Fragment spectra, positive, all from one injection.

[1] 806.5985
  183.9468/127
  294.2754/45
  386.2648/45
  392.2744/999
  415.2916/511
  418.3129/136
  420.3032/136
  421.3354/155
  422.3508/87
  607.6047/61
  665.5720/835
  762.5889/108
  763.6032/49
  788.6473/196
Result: Ion formula probably C47H85NO7P+. A better scan would help confirm this. Retention 60.9 min.

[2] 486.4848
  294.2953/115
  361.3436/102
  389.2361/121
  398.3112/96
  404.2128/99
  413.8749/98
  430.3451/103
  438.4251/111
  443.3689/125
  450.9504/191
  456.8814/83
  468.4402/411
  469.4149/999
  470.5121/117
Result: Ion formula probably C30H64NO3+. A better scan would help confirm this. Retention 61.4 min.

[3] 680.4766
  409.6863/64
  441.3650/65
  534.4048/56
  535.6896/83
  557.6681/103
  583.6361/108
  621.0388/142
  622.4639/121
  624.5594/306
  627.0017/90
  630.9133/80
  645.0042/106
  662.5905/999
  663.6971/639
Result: Ion formula probably C42H67NO4P+. Another ion of the same compound would help confirm this. Retention 59.9 min.

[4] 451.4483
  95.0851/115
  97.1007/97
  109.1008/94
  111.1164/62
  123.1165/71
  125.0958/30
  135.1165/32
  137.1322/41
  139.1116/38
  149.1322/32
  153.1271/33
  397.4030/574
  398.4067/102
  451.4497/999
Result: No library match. Candidate ion formulas, none certain: C30H59O2+ (93% of fragment height). Assuming C30H59O2+: peaks explained: 397.4030 C26H53O2+, 153.1271 C10H17O+, 149.1322 C11H17+, 139.1116 C9H15O+, 137.1322 C10H17+, 135.1165 C10H15+, 125.0958 C8H13O+, 123.1165 C9H15+, 111.1164 C8H15+, 109.1008 C8H13+, 97.1007 C7H13+, 95.0851 C7H11+. Retention 61.3 min.

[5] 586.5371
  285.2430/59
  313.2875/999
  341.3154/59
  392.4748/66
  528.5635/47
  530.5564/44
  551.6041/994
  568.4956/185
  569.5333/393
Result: Ion formula probably C35H72NO5+. Retention 61.1 min.

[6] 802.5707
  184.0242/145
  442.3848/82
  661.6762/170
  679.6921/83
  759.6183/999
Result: Ion formula probably C45H82NNaO7P+. Another ion of the same compound would help confirm this. Much of the strong signal is not assigned to this ion. Retention 61.2 min.

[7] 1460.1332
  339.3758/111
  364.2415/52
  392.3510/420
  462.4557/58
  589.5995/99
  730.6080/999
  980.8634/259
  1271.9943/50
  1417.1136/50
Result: Ion formula probably C82H161N2O14P2+. Another ion of the same compound would help confirm this. Much of the strong signal is not assigned to this ion. Retention 60.6 min.

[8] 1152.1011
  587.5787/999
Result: Ion formula probably C72H144N4NaO4+. Another ion of the same compound would help confirm this. Much of the strong signal is not assigned to this ion. Retention 60.4 min.

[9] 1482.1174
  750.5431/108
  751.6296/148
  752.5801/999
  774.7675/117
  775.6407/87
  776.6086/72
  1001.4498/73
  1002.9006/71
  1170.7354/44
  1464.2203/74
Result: Ion formula probably C82H160N2NaO14P2+. Another ion of the same compound would help confirm this. Much of the strong signal is not assigned to this ion. Retention 60.8 min.

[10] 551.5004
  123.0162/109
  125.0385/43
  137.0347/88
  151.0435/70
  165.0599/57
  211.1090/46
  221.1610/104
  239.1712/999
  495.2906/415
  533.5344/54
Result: Ion formula C35H67O4+; adduct and structure open. A better scan would help confirm this. Retention 61.2 min.

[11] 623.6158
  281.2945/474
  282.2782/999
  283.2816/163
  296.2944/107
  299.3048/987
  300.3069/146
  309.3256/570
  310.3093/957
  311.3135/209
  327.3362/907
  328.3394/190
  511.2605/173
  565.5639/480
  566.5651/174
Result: Ion formula probably C38H79N4O2+. A better scan would help confirm this. Estimated probability 0.70. Retention 60.3 min.
Fragment ions: 565.5639 = C36H73N2O2+ (C2H6N2 lost) | 327.3362 = C20H43N2O+ | 310.3093 = C20H40NO+ | 309.3256 = C20H41N2+ | 299.3048 = C18H39N2O+ | 296.2944 = C19H38NO+ | 282.2782 = C18H36NO+ | 281.2945 = C18H37N2+
Structure candidates for C38H78N4O2 [M+H]+, most likely first: CCCCCCCCCCCCCCCC(=O)NCCNCCNCCNC(=O)CCCCCCCCCCCCCCC (27%) | other (73%)

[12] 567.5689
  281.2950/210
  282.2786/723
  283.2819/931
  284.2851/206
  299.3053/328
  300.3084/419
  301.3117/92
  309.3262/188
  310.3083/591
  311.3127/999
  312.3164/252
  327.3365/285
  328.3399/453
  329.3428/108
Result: Ion formula C36H73N2O2+; adduct and structure open. What was isolated is the M+2 isotope of that ion. Retention 60.4 min.

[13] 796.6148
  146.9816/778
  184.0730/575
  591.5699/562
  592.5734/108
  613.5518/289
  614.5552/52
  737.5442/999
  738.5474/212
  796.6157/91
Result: Ion formula probably C44H88NNaO7P+. Class: Glycerophospholipids. Estimated probability 0.80. Retention 61.1 min.
Fragment ions: 796.6157 = C44H88NNaO7P+ (precursor) | 737.5442 = C41H79NaO7P+ (C3H9N lost) | 613.5518 = C39H74NaO3+ (C5H14NO4P lost) | 146.9816 = C2H5NaO4P+

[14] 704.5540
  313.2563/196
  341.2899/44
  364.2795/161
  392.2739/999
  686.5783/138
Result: Ion formula C39H79NO7P+; adduct and structure open. A better scan would help confirm this. Retention 60.6 min.

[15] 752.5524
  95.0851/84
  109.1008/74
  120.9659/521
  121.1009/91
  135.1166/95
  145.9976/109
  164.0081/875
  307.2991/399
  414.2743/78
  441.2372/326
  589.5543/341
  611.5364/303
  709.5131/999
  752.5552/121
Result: Probably PE O-36:2, C41H80NO7P, as [M+Na]+. Another ion of the same compound would help confirm this. Estimated probability 0.83. Retention 60.9 min.
Fragment ions: 752.5552 = C41H80NNaO7P+ (precursor) | 709.5131 = C39H75NaO7P+ (C2H5N lost) | 611.5364 = C39H72NaO3+ (C2H8NO4P lost) | 589.5543 = C39H73O3+ (C2H7NNaO4P lost) | 441.2372 = C21H39NaO6P+ | 414.2743 = C20H42NNaO4P+ | 307.2991 = C21H39O+ | 164.0081 = C2H8NNaO4P+ | 145.9976 = C2H6NNaO3P+ | 135.1166 = C10H15+ | 121.1009 = C9H13+ | 109.1008 = C8H13+ | 95.0851 = C7H11+

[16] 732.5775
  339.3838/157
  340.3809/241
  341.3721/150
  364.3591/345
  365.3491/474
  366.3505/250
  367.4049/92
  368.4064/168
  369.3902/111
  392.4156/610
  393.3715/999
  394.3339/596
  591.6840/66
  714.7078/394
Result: Ion formula probably C41H81NO7P+. What was isolated is the M+2 isotope of that ion. Retention 60.5 min.

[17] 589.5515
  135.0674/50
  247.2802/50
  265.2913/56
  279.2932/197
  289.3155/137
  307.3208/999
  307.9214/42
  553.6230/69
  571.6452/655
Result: Ion formula C39H73O3+; adduct and structure open. A better scan would help confirm this. Retention 60.6 min.

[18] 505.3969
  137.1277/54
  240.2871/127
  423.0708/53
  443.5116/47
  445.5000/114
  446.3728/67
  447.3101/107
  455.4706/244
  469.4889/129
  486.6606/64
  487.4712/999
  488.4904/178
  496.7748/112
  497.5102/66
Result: Ion formula probably C30H53N2O4+. A better scan would help confirm this. Retention 60.0 min.

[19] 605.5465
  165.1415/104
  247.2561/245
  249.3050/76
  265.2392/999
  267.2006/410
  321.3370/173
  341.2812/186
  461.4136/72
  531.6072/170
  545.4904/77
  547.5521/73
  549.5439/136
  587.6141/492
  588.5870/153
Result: Ion formula C39H73O4+; adduct and structure open. A better scan would help confirm this. Retention 60.2 min.

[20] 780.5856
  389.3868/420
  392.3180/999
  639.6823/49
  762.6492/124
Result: Ion formula C45H83NO7P+; adduct and structure open. Class: Glycerophospholipids. A better scan would help confirm this. Estimated probability 0.97. Retention 60.7 min.

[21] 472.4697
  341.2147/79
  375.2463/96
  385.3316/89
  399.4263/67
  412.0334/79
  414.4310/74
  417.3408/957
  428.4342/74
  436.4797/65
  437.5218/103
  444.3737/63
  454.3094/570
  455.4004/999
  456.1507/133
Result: Ion formula probably C29H62NO3+. A better scan would help confirm this. Much of the strong signal is not assigned to this ion. Retention 60.0 min.

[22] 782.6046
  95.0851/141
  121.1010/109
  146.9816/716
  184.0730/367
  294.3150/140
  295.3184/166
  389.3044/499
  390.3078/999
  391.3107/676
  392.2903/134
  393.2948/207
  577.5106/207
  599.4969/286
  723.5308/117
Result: Ion formula probably C45H85NO7P+. A better scan would help confirm this. Estimated probability 0.68. Retention 60.2 min.
Fragment ions: 723.5308 = C42H76O7P+ (C3H9N lost) | 392.2903 = C20H43NO4P+ | 389.3044 = C25H41O3+ | 294.3150 = C20H40N+ | 184.0730 = C5H15NO4P+ | 121.1010 = C9H13+ | 95.0851 = C7H11+

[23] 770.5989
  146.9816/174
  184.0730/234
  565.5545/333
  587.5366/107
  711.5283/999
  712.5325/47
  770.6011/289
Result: Ion formula probably C42H86NNaO7P+. Class: Glycerophospholipids. Estimated probability 0.81. Retention 61.0 min.
Fragment ions: 770.6011 = C42H86NNaO7P+ (precursor) | 711.5283 = C39H77NaO7P+ (C3H9N lost) | 565.5545 = C37H73O3+ | 146.9816 = C2H5NaO4P+

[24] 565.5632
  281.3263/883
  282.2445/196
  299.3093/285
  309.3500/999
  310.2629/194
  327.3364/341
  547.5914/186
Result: Ion formula C36H73N2O2+; adduct and structure open. A better scan would help confirm this. Retention 60.3 min.

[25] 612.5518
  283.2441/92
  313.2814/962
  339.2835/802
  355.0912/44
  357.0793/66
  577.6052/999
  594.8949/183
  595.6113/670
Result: Ion formula probably C37H74NO5+. Much of the strong signal is not assigned to this ion. Retention 61.4 min.

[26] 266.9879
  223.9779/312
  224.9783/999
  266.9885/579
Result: Likely inorganic or metal-containing ion. Estimated probability 0.80. Retention 60.2 min.

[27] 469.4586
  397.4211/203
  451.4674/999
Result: Ion formula probably C30H61O3+. A better scan would help confirm this. Much of the strong signal is not assigned to this ion. Retention 61.3 min.

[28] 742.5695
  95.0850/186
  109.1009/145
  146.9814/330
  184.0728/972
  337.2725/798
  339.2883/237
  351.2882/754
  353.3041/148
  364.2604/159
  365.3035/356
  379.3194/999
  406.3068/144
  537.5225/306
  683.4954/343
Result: Ion formula probably C42H81NO7P+. Estimated probability 0.86. Retention 60.1 min.
Fragment ions: 537.5225 = C35H69O3+ | 406.3068 = C21H45NO4P+ | 379.3194 = C24H43O3+ | 365.3035 = C23H41O3+ | 364.2604 = C18H39NO4P+ | 353.3041 = C22H41O3+ | 351.2882 = C22H39O3+ | 339.2883 = C21H39O3+ | 337.2725 = C21H37O3+ | 184.0728 = C5H15NO4P+ | 109.1009 = C8H13+ | 95.0850 = C7H11+

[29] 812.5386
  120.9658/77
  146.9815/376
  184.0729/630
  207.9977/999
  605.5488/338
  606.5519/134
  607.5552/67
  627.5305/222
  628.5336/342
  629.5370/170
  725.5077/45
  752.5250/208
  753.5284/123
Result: Probably PS 38:4, C44H78NO10P, as [M+H]+. Estimated probability 0.90. Retention 60.0 min.
Fragment ions: 753.5284 = C42H76NO8P+• | 725.5077 = C41H74O8P+ (C3H5NO2 lost) | 605.5488 = C39H73O4+ | 184.0729 = C5H15NO4P+

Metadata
Source: Homo sapiens
Mass spectrometer: LTQ Orbitrap Velos
Material: Calu-3 2B4 cells
Time: 7 hours
Treatment: MERS-CoV expressing RFP infection
Method: lipidomics, positive mode
Title: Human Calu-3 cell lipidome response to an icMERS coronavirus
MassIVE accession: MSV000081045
